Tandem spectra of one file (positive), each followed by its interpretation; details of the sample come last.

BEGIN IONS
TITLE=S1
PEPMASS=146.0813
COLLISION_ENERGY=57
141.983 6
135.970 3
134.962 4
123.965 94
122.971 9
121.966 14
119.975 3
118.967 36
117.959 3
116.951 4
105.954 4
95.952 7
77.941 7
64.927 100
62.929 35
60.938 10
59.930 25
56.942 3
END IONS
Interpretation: Reads as inorganic or metal-containing ion. This scan alone may not settle the call. The spectrum may be mixed. tR 3.3 min.

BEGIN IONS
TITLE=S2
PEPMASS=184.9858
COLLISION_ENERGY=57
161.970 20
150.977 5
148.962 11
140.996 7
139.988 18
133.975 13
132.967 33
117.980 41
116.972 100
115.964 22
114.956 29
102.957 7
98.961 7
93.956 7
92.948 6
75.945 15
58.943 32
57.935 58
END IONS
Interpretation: Reads as inorganic or metal-containing ion. tR 4.2 min.

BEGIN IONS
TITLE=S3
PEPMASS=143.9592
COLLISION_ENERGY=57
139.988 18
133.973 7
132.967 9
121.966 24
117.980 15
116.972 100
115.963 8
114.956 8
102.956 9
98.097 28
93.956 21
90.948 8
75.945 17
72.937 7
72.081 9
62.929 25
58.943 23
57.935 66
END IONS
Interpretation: Reads as inorganic or metal-containing ion. tR 3.7 min.

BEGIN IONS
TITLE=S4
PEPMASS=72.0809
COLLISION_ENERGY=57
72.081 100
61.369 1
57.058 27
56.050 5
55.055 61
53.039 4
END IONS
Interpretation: Likely formula C4H9N ([M+H]+, ion C4H10N+). tR 4.1 min.
Candidates, with the chance of each: Pyrrolidine, C1CCNC1 as [M+H]+: 24%; 1-amino-2-methylpropan-2-ol, CC(C)(O)CN as [M+H-H2O]+: 5%; not listed: 71%
Peak formulas, by exact mass: 72.081 = precursor; 56.050 = C3H6N+; 55.055 = C4H7+

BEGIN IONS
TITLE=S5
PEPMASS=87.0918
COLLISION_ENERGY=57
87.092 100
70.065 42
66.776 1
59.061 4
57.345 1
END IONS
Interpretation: Tentatively Piperazine, C1CNCCN1 (C4H10N2, [M+H]+). tR 3.2 min.
Candidates for C4H10N2 [M+H]+, with the chance of each: Piperazine, C1CNCCN1: 69%; pyrrolidin-3-amine, NC1CCNC1: 4%; not listed: 27%
Peak formulas, by exact mass: 87.092 = precursor; 70.065 = C4H8N+; 59.061 = C2H7N2+

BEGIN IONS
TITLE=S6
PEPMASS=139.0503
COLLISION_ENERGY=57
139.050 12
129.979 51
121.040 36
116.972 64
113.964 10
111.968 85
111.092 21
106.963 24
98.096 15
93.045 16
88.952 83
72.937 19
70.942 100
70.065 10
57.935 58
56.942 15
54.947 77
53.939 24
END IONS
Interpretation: Likely formula C6H6N2O2 ([M+H]+, ion C6H7N2O2+). Some main peaks are unassigned, so the spectrum may be mixed. The spectrum may be mixed. tR 3.5 min.

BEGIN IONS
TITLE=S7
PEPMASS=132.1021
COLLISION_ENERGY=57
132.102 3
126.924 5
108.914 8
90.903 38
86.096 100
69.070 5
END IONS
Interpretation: [M+H]+ of C6H13NO2; a weak lead is Leucine, CC(C)CC(N)C(=O)O or something close to it. Likely class: Carboxylic acids and derivatives. tR 4.1 min.
Candidates for C6H13NO2 [M+H]+, with the chance of each: Leucine, CC(C)CC(N)C(=O)O: 56%; Isoleucine, CCC(C)C(N)C(=O)O: 10%; not listed: 34%
Peak formulas, by exact mass: 132.102 = precursor; 86.096 = C5H12N+; 69.070 = C5H9+

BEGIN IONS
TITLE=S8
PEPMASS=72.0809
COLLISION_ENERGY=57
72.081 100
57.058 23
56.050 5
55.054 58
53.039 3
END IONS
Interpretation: Likely formula C4H9N ([M+H]+, ion C4H10N+). tR 3.5 min.
Candidates, with the chance of each: Pyrrolidine, C1CCNC1 as [M+H]+: 25%; 1-amino-2-methylpropan-2-ol, CC(C)(O)CN as [M+H-H2O]+: 5%; not listed: 70%
Peak formulas, by exact mass: 72.081 = precursor; 56.050 = C3H6N+; 55.054 = C4H7+

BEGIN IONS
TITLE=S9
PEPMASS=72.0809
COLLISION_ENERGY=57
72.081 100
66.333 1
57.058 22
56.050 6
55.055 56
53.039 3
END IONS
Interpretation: Likely formula C4H9N ([M+H]+, ion C4H10N+). tR 3.8 min.
Candidates, with the chance of each: Pyrrolidine, C1CCNC1 as [M+H]+: 25%; 1-amino-2-methylpropan-2-ol, CC(C)(O)CN as [M+H-H2O]+: 5%; not listed: 70%
Peak formulas, by exact mass: 72.081 = precursor; 56.050 = C3H6N+; 55.055 = C4H7+

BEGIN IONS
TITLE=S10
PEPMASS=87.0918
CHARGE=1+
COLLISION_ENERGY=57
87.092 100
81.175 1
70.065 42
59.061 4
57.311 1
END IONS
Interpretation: Tentatively Piperazine, C1CNCCN1 (C4H10N2, [M+H]+). tR 3.4 min.
Candidates for C4H10N2 [M+H]+, with the chance of each: Piperazine, C1CNCCN1: 69%; pyrrolidin-3-amine, NC1CCNC1: 4%; not listed: 27%
Peak formulas, by exact mass: 87.092 = precursor; 70.065 = C4H8N+; 59.061 = C2H7N2+

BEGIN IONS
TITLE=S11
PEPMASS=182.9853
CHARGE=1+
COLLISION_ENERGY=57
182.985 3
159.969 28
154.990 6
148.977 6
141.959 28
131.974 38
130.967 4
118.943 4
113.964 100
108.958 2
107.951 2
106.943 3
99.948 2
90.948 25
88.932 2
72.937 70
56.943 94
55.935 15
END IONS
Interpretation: Reads as inorganic or metal-containing ion. tR 3.9 min.

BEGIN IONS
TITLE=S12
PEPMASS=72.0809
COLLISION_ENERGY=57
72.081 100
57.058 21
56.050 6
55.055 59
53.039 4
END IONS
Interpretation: Likely formula C4H9N ([M+H]+, ion C4H10N+). tR 3.3 min.
Candidates, with the chance of each: Pyrrolidine, C1CCNC1 as [M+H]+: 42%; 1-amino-2-methylpropan-2-ol, CC(C)(O)CN as [M+H-H2O]+: 5%; not listed: 53%
Peak formulas, by exact mass: 72.081 = precursor; 56.050 = C3H6N+; 55.055 = C4H7+

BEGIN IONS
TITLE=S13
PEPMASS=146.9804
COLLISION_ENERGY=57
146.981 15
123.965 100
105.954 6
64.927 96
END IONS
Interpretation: Reads as inorganic or metal-containing ion. tR 3.8 min.

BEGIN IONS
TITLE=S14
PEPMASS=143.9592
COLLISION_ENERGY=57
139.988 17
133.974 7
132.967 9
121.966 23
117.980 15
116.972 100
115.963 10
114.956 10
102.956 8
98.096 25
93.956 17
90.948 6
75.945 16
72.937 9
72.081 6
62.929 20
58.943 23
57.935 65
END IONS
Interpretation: Reads as inorganic or metal-containing ion. tR 3.2 min.

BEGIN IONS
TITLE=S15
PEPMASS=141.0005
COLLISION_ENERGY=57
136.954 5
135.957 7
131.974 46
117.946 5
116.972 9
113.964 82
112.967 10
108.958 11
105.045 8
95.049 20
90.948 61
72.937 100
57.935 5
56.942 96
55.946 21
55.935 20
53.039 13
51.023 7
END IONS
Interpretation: Reads as inorganic or metal-containing ion. tR 4.1 min.

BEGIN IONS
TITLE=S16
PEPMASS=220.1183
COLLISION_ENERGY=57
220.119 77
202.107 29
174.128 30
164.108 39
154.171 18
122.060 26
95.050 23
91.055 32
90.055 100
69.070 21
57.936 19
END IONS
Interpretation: [M+H]+ of C9H17NO5; a weak lead is pantothenic acid, CC(C)(CO)C(O)C(=O)NCCC(=O)O or something close to it. tR 3.3 min.
Candidates for C9H17NO5 [M+H]+, with the chance of each: pantothenic acid, CC(C)(CO)C(O)C(=O)NCCC(=O)O: 47%; CC(C)(CO)C(O)C(=O)OCCC(N)=O: 6%; not listed: 47%
Peak formulas, by exact mass: 220.119 = precursor; 202.107 = C9H16NO4+; 122.060 = C7H8NO+; 95.050 = C6H7O+; 91.055 = C7H7+; 90.055 = C3H8NO2+; 69.070 = C5H9+

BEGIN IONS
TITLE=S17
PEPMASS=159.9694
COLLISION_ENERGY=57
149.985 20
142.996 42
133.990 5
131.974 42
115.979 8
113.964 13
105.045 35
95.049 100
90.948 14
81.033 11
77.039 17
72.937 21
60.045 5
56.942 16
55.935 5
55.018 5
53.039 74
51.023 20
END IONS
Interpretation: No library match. No confident formula. Neutral losses: CO to 131.974, CH2O2 to 113.964. tR 4.3 min.

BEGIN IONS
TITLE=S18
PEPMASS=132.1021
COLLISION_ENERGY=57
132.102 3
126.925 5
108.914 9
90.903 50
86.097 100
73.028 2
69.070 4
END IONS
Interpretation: [M+H]+ of C6H13NO2; a weak lead is Leucine, CC(C)CC(N)C(=O)O or something close to it. Likely class: Carboxylic acids and derivatives. tR 3.2 min.
Candidates for C6H13NO2 [M+H]+, with the chance of each: Leucine, CC(C)CC(N)C(=O)O: 55%; Isoleucine, CCC(C)C(N)C(=O)O: 10%; not listed: 35%
Peak formulas, by exact mass: 132.102 = precursor; 86.097 = C5H12N+; 69.070 = C5H9+

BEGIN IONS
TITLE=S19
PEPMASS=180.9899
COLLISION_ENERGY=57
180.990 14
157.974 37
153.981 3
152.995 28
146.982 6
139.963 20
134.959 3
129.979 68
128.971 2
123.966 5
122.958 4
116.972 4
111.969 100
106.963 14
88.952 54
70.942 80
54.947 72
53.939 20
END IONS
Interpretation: Reads as inorganic or metal-containing ion. tR 3.7 min.

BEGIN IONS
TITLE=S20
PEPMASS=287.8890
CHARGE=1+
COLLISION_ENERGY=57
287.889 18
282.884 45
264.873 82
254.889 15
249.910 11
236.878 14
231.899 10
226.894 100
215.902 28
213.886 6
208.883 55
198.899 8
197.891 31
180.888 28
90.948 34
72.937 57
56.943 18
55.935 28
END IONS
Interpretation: Reads as inorganic or metal-containing ion. tR 3.7 min.

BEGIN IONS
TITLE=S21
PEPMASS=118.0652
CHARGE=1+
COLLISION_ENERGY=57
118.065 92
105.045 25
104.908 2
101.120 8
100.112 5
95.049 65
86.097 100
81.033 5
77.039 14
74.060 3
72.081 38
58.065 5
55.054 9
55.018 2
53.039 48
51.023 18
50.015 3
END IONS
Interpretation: Ion formula C8H8N+; adduct and structure open. Some main peaks are unassigned, so the spectrum may be mixed. tR 3.8 min.

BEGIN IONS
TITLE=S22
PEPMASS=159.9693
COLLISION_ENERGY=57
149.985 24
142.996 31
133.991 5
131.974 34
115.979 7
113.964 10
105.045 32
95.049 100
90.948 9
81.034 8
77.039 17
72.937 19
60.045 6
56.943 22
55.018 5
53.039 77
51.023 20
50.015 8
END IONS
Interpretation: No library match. No confident formula. Neutral losses: CO to 131.974. tR 3.2 min.

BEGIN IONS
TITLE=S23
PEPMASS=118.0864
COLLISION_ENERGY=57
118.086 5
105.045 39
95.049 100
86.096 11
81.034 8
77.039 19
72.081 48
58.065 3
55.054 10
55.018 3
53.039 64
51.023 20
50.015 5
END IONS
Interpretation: Ion formula C5H12NO2+; adduct and structure open. The spectrum may be mixed. tR 4.0 min.

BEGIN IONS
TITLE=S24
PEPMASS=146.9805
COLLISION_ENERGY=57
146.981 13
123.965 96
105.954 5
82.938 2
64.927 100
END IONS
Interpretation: Reads as inorganic or metal-containing ion. tR 3.3 min.

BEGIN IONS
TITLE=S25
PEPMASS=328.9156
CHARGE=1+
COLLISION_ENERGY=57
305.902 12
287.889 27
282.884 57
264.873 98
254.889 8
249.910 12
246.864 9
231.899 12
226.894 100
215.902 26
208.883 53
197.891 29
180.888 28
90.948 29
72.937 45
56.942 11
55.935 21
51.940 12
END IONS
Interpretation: Reads as inorganic or metal-containing ion. tR 3.2 min.

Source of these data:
Species named by the depositors: Eggerthella lenta
Instrument: Thermo Q Exactive HF hybrid Orbitrap
Sample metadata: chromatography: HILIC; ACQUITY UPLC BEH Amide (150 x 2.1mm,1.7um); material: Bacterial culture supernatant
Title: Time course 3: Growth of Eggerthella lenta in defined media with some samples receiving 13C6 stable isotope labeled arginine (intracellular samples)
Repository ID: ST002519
